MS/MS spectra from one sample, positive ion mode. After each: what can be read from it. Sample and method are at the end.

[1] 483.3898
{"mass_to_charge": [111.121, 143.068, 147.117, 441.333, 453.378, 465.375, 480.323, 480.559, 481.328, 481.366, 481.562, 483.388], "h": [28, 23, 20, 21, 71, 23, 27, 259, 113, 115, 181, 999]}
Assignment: Losses from the precursor: CH2O to 453.378. Small ions: 147.117 C11H15+. No formula scored well. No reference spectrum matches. Eluted at 8.1 min.

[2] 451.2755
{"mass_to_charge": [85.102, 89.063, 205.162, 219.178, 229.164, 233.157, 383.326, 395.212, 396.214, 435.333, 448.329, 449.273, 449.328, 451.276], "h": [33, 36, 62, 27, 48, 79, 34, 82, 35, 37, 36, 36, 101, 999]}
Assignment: Losses from the precursor: C4H8 to 395.212. Small ions: 85.102 C6H13+. No formula scored well. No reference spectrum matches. Eluted at 7.8 min.

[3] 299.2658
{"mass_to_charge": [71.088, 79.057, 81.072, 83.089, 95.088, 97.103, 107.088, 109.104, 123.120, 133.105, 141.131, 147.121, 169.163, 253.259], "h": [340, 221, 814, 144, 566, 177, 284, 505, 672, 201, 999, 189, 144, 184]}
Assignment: Losses from the precursor: CH2O2 to 253.259. No formula scored well. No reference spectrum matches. Eluted at 7.3 min.

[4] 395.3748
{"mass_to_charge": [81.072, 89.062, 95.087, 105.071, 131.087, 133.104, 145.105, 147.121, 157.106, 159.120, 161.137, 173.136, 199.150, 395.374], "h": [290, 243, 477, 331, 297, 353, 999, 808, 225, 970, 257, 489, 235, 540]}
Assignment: Small ions: 105.071 C8H9+, 95.087 C7H11+. No formula scored well. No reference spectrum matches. Eluted at 7.7 min.

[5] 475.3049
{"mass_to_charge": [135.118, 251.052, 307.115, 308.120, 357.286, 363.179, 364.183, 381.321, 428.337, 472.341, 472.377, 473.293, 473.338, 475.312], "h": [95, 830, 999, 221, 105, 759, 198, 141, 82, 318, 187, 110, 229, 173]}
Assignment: Small ions: 135.118 C10H15+. No formula scored well. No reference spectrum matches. Eluted at 8.0 min.

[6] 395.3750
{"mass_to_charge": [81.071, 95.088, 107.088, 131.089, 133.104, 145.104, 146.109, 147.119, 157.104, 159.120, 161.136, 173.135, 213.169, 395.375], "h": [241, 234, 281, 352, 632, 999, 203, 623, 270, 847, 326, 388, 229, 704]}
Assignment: Small ions: 81.071 C6H9+. No formula scored well. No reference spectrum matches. Eluted at 7.8 min.

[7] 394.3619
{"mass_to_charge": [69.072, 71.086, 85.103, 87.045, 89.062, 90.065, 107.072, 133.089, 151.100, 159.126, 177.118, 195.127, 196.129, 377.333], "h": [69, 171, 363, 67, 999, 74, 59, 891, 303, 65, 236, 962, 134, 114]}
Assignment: Small ions: 87.045 C4H7O2+, 71.086 C5H11+. No formula scored well. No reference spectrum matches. Eluted at 7.4 min.

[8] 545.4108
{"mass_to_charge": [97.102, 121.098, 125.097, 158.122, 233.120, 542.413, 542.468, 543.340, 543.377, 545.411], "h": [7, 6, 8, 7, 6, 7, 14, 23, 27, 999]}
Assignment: Small ions: 125.097 C8H13O+, 97.102 C7H13+. No formula scored well. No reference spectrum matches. Eluted at 8.0 min.

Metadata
Species: Homo sapiens
Instrument: impact
Extract: methanol-water (1:1)
Method: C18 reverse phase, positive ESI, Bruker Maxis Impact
Material: feces
Clinical group: healthy
Data set: SEED Grants - - Fecal
Tags: GNPS, SEED Grants, Metabolomics, Fecal
MassIVE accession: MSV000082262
